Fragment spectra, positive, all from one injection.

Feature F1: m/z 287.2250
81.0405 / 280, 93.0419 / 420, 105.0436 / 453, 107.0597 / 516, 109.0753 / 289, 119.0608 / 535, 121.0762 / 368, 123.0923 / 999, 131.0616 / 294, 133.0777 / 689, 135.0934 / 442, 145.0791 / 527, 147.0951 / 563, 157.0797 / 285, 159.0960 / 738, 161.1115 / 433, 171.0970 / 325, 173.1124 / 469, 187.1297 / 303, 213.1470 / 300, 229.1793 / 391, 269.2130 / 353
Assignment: Precursor loses H2O to 269.2130. Small ions: 121.0762 C7H9N2+, 119.0608 C7H7N2+. RT = 5.0 min

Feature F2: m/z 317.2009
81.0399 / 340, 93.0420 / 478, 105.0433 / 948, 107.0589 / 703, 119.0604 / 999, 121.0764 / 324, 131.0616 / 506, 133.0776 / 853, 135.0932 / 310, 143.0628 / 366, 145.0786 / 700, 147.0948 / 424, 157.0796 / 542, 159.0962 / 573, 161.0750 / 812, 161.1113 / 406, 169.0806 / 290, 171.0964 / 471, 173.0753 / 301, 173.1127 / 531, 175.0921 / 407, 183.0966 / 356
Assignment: Small ions: 121.0764 C7H9N2+, 119.0604 C7H7N2+. RT = 4.8 min

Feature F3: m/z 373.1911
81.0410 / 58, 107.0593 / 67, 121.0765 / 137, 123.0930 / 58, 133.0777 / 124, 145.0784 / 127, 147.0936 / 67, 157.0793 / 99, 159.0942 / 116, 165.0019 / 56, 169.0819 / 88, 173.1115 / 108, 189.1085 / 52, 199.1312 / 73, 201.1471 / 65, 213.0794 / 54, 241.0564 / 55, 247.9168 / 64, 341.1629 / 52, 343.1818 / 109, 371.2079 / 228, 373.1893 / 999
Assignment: Small ions: 121.0765 C7H9N2+. RT = 4.8 min

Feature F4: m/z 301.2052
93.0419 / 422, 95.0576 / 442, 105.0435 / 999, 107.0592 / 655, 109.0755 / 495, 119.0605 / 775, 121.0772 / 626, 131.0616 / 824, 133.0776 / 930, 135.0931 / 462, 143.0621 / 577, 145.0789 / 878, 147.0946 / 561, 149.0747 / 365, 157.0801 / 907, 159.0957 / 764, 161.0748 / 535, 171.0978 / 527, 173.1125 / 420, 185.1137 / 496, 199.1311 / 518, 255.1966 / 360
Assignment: Small ions: 109.0755 C6H9N2+. RT = 5.0 min

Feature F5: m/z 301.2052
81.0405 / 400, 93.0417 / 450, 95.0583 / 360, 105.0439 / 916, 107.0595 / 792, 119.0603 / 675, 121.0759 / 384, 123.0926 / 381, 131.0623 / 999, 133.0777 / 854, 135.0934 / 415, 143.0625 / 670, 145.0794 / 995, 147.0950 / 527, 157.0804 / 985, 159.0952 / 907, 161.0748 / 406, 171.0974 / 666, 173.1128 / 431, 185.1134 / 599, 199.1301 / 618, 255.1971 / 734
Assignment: Unassigned. RT = 4.9 min

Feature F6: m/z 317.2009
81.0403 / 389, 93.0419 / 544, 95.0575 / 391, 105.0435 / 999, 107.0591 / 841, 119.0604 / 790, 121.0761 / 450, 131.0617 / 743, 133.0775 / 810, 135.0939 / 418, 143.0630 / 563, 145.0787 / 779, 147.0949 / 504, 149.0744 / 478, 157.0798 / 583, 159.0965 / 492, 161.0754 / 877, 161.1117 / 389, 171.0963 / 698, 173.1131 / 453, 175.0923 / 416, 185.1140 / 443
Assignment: Small ions: 121.0761 C7H9N2+, 119.0604 C7H7N2+. RT = 4.9 min

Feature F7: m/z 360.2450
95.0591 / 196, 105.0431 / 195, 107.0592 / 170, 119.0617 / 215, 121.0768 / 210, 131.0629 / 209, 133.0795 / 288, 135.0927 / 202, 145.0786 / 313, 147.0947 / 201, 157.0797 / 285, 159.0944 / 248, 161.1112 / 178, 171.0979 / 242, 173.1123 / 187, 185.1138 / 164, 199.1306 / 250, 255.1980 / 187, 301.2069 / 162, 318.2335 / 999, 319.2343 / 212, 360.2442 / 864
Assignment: Precursor loses C2H2O to 318.2335. RT = 4.9 min

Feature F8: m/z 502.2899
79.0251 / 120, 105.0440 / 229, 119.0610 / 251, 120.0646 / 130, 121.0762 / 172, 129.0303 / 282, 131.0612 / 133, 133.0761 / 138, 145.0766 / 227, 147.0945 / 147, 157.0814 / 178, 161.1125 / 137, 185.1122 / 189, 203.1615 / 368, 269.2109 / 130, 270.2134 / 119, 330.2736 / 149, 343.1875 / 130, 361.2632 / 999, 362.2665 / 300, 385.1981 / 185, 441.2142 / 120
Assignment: Small ions: 133.0761 C8H9N2+, 121.0762 C7H9N2+. RT = 5.0 min

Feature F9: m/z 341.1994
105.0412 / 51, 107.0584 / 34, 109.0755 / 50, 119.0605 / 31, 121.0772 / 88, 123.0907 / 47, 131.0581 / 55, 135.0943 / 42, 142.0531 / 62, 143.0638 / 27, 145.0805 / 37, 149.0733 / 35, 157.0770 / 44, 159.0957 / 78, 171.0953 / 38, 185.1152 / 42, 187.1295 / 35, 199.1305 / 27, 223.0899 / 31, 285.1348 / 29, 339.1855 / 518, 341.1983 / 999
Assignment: Small ions: 119.0605 C7H7N2+, 109.0755 C6H9N2+. RT = 5.0 min

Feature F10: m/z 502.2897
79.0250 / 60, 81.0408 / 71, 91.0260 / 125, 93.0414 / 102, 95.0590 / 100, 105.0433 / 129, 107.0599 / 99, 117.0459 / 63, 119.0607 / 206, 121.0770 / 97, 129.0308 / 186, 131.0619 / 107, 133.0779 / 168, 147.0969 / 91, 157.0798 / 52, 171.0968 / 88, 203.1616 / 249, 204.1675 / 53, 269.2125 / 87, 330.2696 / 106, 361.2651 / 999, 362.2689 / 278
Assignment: Small ions: 119.0607 C7H7N2+, 107.0599 C6H7N2+. RT = 5.0 min

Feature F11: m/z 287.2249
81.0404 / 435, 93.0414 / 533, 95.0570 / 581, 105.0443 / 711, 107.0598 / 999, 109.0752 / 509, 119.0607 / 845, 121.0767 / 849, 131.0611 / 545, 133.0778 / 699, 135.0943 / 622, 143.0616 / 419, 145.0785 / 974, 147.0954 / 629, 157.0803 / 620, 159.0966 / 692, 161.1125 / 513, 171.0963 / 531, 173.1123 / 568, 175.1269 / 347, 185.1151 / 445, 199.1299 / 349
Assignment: Small ions: 119.0607 C7H7N2+. RT = 4.9 min

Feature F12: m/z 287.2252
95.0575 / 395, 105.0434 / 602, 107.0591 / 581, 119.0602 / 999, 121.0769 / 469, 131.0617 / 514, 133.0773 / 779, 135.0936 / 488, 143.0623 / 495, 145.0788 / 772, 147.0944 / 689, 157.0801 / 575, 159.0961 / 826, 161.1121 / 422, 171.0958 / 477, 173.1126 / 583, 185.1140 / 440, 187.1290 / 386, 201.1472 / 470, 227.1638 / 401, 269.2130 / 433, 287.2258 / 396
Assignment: Precursor loses H2O to 269.2130. RT = 5.0 min

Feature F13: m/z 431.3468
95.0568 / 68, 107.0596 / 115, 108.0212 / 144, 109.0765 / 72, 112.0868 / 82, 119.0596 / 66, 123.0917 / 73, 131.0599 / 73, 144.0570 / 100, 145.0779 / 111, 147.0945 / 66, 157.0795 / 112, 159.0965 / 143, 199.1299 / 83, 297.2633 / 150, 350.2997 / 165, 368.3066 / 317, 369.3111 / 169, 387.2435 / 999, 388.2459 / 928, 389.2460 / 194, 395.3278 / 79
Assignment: Small ions: 131.0599 C8H7N2+, 123.0917 C7H11N2+, 112.0868 C5H10N3+, 109.0765 C6H9N2+. RT = 5.0 min

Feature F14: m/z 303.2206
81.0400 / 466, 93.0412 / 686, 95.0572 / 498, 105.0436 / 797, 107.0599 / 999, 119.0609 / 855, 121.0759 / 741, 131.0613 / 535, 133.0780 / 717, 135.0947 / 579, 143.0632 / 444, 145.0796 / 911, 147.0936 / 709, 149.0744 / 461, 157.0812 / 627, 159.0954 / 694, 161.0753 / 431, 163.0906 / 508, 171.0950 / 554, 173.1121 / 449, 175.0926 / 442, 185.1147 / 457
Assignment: Unknown. RT = 4.8 min

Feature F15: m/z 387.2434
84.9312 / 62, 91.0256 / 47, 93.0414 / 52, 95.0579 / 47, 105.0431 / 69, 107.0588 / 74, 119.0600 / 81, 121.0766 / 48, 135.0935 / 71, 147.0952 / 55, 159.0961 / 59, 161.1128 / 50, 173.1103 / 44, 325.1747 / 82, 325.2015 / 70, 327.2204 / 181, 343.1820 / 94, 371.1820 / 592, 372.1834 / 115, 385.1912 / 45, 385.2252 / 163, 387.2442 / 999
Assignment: Precursor loses C2H4O2 to 327.2204. Small ions: 121.0766 C7H9N2+, 119.0600 C7H7N2+. RT = 5.0 min

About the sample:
Organism or sample type: Sarcophyton glaucum
Instrument: maXis
Sample metadata: setting: marine, 5-30 m depth; extract: dichloromethane-methanol (1:1); material: soft coral, dried; method: C18 reverse phase, ESI positive, maXis
Data set: Indonesian Marine Soft Coral in Sabang Island 2020
